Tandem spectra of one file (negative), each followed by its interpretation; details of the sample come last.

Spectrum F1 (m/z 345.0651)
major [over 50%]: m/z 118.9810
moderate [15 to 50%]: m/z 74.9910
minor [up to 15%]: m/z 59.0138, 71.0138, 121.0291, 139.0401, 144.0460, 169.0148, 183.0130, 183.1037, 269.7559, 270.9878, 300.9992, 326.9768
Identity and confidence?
Ranked ion formulas (unconfirmed): C14H17O8S- (score 0.70, explains 65%). The first would be C14H18O8S as [M-H]-. Assuming C14H17O8S-: assigned ions: 139.0401 C7H7O3-, 118.9810 C3H3O3S-, 74.9910 C2H3OS-, 59.0138 C2H3O2-. Collision energy 27.5.

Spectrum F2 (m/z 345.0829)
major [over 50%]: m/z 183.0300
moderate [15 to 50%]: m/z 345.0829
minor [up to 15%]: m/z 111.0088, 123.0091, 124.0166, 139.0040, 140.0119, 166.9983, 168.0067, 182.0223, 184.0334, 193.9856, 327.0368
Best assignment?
[M-H]- of C14H18O10; a weak lead is COC(=O)c1cc(O)c(O)c(OC2OC(CO)C(O)C(O)C2O)c1 or something close to it. Collision energy 27.5.
Peak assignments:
345.0829 = C14H17O10- (precursor)
183.0300 = C8H7O5-

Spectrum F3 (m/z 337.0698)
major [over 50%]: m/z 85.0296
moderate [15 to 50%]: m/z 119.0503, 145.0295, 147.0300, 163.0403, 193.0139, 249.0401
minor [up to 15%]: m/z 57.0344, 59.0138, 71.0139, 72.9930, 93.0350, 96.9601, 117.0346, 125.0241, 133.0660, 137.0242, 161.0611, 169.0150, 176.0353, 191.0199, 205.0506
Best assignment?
Ranked ion formulas (unconfirmed): C12H18O9P- (score 0.84, explains 92%). The first would be C12H19O9P as [M-H]-. Assuming C12H18O9P-: assigned ions: 249.0401 C12H9O6-, 205.0506 C11H9O4-, 193.0139 C9H5O5-, 169.0150 C7H5O5-, 163.0403 C9H7O3-, 161.0611 C10H9O2-, 147.0300 C5H7O5-, 145.0295 C9H5O2-, 137.0242 C7H5O3-, 133.0660 C9H9O-, 125.0241 C6H5O3-, 119.0503 C8H7O-, 117.0346 C8H5O-, 93.0350 C6H5O-, 85.0296 C4H5O2-, 72.9930 C2HO3-, 71.0139 C3H3O2-, 59.0138 C2H3O2-, 57.0344 C3H5O-. Collision energy 27.5.

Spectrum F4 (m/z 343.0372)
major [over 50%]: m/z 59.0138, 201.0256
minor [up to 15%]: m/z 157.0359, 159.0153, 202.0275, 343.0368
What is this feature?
Ranked ion formulas (unconfirmed): C10H16ClN2O7S- (score 0.11, explains 93%). Low-mass fragments fit 59.0138 C2H3O2-. Collision energy 27.5.

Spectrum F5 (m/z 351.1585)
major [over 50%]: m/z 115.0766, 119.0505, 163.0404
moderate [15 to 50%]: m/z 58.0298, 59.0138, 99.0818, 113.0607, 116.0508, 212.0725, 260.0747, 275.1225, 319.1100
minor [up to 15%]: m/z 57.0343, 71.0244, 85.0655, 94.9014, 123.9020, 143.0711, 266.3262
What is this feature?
Low-mass fragments fit 143.0711 C7H11O3-, 116.0508 C8H6N-, 115.0766 C6H11O2-, 113.0607 C6H9O2-, 99.0818 C6H11O-, 59.0138 C2H3O2-, 58.0298 C2H4NO-, 57.0343 C3H5O-. Collision energy 27.5.

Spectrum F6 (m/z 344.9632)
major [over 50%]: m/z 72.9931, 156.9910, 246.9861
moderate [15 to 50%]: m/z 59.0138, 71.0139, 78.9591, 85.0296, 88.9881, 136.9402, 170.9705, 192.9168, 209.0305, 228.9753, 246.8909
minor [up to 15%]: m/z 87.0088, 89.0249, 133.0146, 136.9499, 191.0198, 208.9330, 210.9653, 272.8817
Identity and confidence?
Neutral losses: H3PO4 to 246.9861. Low-mass fragments fit 89.0249 C3H5O3-, 87.0088 C3H3O3-, 85.0296 C4H5O2-, 72.9931 C2HO3-, 71.0139 C3H3O2-, 59.0138 C2H3O2-. Collision energy 27.5.

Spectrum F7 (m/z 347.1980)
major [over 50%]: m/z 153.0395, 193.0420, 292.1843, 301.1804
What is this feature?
Tentative composition C19H27N2O4-. Collision energy 27.5.

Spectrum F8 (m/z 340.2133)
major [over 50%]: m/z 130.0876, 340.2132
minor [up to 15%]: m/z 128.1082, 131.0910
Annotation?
Tentative composition C18H30NO5-. Likely class: Carboxylic acids and derivatives. Collision energy 27.5.
Peak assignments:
340.2132 = C18H30NO5- (precursor)
130.0876 = C6H12NO2-

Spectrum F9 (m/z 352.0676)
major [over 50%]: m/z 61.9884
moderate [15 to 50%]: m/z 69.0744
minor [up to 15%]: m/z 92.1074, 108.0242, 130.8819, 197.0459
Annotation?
Ranked ion formulas (unconfirmed): C15H14NO9- (score 0.75, explains 53%). Collision energy 27.5.

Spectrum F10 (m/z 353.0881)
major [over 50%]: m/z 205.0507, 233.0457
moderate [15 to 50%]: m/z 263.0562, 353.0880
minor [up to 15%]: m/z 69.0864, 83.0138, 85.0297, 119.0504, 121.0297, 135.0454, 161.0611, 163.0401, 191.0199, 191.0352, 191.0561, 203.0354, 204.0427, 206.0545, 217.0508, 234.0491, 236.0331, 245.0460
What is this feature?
[M-H]- of C16H18O9; a weak lead is Biflorin, Cc1cc(=O)c2c(O)c(C3OC(CO)C(O)C(O)C3O)c(O)cc2o1 or something close to it. Collision energy 27.5.
Chance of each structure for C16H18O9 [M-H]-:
Biflorin, Cc1cc(=O)c2c(O)c(C3OC(CO)C(O)C(O)C3O)c(O)cc2o1: 0.25
Isobiflorin, Cc1cc(=O)c2c(O)cc(O)c(C3OC(CO)C(O)C(O)C3O)c2o1: 0.05
none of these: 0.70
Peak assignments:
353.0880 = C16H17O9- (precursor)
263.0562 = C13H11O6-
245.0460 = C13H9O5-
233.0457 = C12H9O5-
217.0508 = C12H9O4-
205.0507 = C11H9O4-
203.0354 = C11H7O4-
191.0561 = C7H11O6-
191.0352 = C10H7O4-
161.0611 = C10H9O2-
119.0504 = C8H7O-
85.0297 = C4H5O2-

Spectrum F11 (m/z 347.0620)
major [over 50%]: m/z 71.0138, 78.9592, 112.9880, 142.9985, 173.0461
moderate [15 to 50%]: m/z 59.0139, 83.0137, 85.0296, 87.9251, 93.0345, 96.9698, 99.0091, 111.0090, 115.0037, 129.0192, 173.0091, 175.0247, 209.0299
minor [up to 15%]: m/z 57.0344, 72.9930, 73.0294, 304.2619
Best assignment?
Tentative composition C13H15O11-. Collision energy 27.5.
Peak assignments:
209.0299 = C6H9O8-
175.0247 = C6H7O6-
173.0461 = C7H9O5-
173.0091 = C6H5O6-
142.9985 = C5H3O5-
129.0192 = C5H5O4-
115.0037 = C4H3O4-
112.9880 = C4HO4-
111.0090 = C5H3O3-
99.0091 = C4H3O3-
93.0345 = C6H5O-
85.0296 = C4H5O2-
83.0137 = C4H3O2-
73.0294 = C3H5O2-
72.9930 = C2HO3-
71.0138 = C3H3O2-
59.0139 = C2H3O2-
57.0344 = C3H5O-

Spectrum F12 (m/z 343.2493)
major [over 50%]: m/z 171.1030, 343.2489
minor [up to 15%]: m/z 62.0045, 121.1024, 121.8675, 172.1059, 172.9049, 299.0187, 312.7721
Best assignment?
Ranked ion formulas (unconfirmed): C19H35O5- (score 0.53, explains 42%). The first would be C19H36O5 as [M-H]-. Assuming C19H35O5-: fragment formulas: 171.1030 C9H15O3-, 121.1024 C9H13-. Collision energy 27.5.

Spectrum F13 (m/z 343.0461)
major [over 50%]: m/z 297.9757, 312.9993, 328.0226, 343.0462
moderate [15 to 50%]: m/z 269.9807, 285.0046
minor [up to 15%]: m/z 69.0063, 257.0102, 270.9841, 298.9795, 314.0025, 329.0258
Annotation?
[M-H]- of C17H12O8; best candidate, uncertain: COc1cc2c(=O)oc3c(OC)c(O)cc4c(=O)oc(c1OC)c2c34. Likely class: Tannins. Collision energy 27.5.
Chance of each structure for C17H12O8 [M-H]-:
COc1cc2c(=O)oc3c(OC)c(O)cc4c(=O)oc(c1OC)c2c34: 0.60
COc1cc2oc(=O)c3c(OC)c(O)cc4oc(=O)c(c1OC)c2c43: 0.06
COc1c(OC)c2oc(=O)c3cc(O)c(O)c4oc(=O)c(c1C)c2c43: 0.05
COc1cc2c(=O)oc3c(OC)c(OC)cc4c(=O)oc(c1O)c2c34: 0.03
none of these: 0.26

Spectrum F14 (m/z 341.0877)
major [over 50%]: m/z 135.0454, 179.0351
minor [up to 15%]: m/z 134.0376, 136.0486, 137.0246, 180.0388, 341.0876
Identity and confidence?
[M-H]- of C15H18O9; probably Caffeic acid 3-glucoside, O=C(O)C=Cc1ccc(O)c(OC2OC(CO)C(O)C(O)C2O)c1 or a near isomer. Likely class: Organooxygen compounds. Collision energy 27.5.
Chance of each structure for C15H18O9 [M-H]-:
Glucocaffeic acid, O=C(O)C=Cc1ccc(OC2OC(CO)C(O)C(O)C2O)c(O)c1: 0.10
Caffeic acid hexoside, O=C(C=Cc1ccc(O)c(O)c1)OC1OC(CO)C(O)C(O)C1O: 0.10
Caffeic acid 3-glucoside, O=C(O)C=Cc1ccc(O)c(OC2OC(CO)C(O)C(O)C2O)c1: 0.06
none of these: 0.74
Peak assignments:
341.0876 = C15H17O9- (precursor)
179.0351 = C9H7O4-
135.0454 = C8H7O2-

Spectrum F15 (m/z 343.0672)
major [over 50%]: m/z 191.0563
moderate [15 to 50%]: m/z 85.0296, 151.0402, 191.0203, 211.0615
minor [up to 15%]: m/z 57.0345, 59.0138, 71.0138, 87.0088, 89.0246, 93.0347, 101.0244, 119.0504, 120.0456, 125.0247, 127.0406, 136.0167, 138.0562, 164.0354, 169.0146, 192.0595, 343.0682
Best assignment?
[M-H]- of C14H16O10; probably Theogallin, O=C(OC1CC(O)(C(=O)O)CC(O)C1O)c1cc(O)c(O)c(O)c1 or a near isomer. Likely class: Organooxygen compounds. Collision energy 27.5.
Chance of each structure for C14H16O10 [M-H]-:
O=C(OC1(C(=O)O)CC(O)C(O)C(O)C1)c1cc(O)c(O)c(O)c1: 0.16
Theogallin, O=C(OC1CC(O)(C(=O)O)CC(O)C1O)c1cc(O)c(O)c(O)c1: 0.15
none of these: 0.69
Peak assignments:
343.0682 = C14H15O10- (precursor)
211.0615 = C10H11O5-
191.0563 = C7H11O6-
191.0203 = C6H7O7-
169.0146 = C7H5O5-
151.0402 = C8H7O3-
125.0247 = C6H5O3-
85.0296 = C4H5O2-
71.0138 = C3H3O2-
59.0138 = C2H3O2-

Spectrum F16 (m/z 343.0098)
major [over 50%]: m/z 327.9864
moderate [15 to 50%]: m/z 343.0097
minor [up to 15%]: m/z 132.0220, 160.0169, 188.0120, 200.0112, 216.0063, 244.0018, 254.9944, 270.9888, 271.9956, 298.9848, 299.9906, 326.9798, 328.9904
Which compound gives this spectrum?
[M-H]- of C16H8O9; a weak lead is COc1c(O)c(O)c2c(=O)oc3c4c(cc5c(=O)oc1c2c35)OCO4 or something close to it. Likely class: Tannins. Collision energy 27.5.

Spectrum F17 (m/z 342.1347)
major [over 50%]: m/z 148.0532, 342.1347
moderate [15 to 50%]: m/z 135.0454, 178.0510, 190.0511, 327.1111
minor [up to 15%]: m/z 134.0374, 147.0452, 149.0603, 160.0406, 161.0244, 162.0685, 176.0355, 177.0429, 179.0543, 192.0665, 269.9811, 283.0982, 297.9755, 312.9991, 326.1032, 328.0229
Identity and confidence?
[M-H]- of C19H21NO5; best candidate, uncertain: n-feruloyl-3-methoxytyramine, COc1cc(C=CC(=O)NCCc2ccc(O)c(OC)c2)ccc1O. Collision energy 27.5.
Chance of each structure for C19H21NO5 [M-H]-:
n-feruloyl-3-methoxytyramine, COc1cc(C=CC(=O)NCCc2ccc(O)c(OC)c2)ccc1O: 0.53
COc1ccc(CCNC(=O)C=Cc2ccc(O)c(O)c2)cc1OC: 0.06
Feruloyl O-methyldopamine, COc1ccc(CCNC(=O)C=Cc2ccc(O)c(OC)c2)cc1O: 0.04
COc1ccc(C=CC(=O)NCCc2ccc(O)c(OC)c2)cc1O: 0.03
none of these: 0.34
Peak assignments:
342.1347 = C19H20NO5- (precursor)
327.1111 = C18H17NO5-•
192.0665 = C10H10NO3-
190.0511 = C10H8NO3-
178.0510 = C9H8NO3-
176.0355 = C9H6NO3-
149.0603 = C9H9O2-
148.0532 = C9H8O2-•
147.0452 = C9H7O2-
135.0454 = C8H7O2-
134.0374 = C8H6O2-•

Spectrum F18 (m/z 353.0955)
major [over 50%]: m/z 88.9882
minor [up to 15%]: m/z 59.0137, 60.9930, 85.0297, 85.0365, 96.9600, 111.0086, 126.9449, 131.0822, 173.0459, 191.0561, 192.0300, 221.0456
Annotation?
Ranked ion formulas (unconfirmed): C10H17N4O10- (score 0.43, explains 75%). Low-mass fragments fit 111.0086 C5H3O3-, 85.0297 C4H5O2-, 59.0137 C2H3O2-. Collision energy 27.5.

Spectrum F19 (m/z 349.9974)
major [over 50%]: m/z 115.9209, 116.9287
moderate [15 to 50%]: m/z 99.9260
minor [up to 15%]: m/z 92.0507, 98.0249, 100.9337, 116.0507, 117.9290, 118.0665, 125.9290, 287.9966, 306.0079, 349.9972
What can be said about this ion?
Reads as inorganic or metal-containing ion. Collision energy 27.5.

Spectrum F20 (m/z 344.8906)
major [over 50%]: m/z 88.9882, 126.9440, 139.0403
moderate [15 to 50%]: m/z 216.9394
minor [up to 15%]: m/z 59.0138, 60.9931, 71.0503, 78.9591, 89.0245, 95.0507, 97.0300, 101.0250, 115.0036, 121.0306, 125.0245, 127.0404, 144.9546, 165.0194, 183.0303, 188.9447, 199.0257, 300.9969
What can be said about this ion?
Low-mass fragments fit 139.0403 C7H7O3-, 97.0300 C5H5O2-, 71.0503 C4H7O-, 59.0138 C2H3O2-. Collision energy 27.5.

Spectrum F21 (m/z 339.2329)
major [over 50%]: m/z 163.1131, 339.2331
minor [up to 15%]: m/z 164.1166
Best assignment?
[M-H]- of C23H32O2; a weak lead is 2,2`-Methylenebis(6-tert-butyl-p-cresol), Cc1cc(Cc2cc(C)cc(C(C)(C)C)c2O)c(O)c(C(C)(C)C)c1 or something close to it. Likely class: Benzene and substituted derivatives. Collision energy 27.5.
Chance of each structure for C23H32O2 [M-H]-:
2,2`-Methylenebis(6-tert-butyl-p-cresol), Cc1cc(Cc2cc(C)cc(C(C)(C)C)c2O)c(O)c(C(C)(C)C)c1: 0.48
2-[(2-hydroxy-5-pentylphenyl)methyl]-4-pentylphenol, CCCCCc1ccc(O)c(Cc2cc(CCCCC)ccc2O)c1: 0.04
Cc1cc(O)c(C(C)(C)C)cc1Cc1cc(C(C)(C)C)c(O)cc1C: 0.03
none of these: 0.45
Peak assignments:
339.2331 = C23H31O2- (precursor)
163.1131 = C11H15O-

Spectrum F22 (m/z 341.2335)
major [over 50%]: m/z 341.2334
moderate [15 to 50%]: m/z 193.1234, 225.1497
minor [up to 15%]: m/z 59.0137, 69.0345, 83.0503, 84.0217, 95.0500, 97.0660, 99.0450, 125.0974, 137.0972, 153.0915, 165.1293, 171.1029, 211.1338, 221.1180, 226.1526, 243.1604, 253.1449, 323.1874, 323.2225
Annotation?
A weak lead: FA 18:2;O3 methyl ester, C19H34O5, [M-H]-. Collision energy 27.5.
Peak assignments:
341.2334 = C19H33O5- (precursor)
323.2225 = C19H31O4-
253.1449 = C14H21O4-
243.1604 = C13H23O4-
225.1497 = C13H21O3-
211.1338 = C12H19O3-
193.1234 = C12H17O2-
171.1029 = C9H15O3-
165.1293 = C11H17O-
153.0915 = C9H13O2-
125.0974 = C8H13O-
99.0450 = C5H7O2-
97.0660 = C6H9O-
95.0500 = C6H7O-
83.0503 = C5H7O-
69.0345 = C4H5O-
59.0137 = C2H3O2-

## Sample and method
Source given for the study: Persicaria chinensis
Acquired on: Q Exactive
Study: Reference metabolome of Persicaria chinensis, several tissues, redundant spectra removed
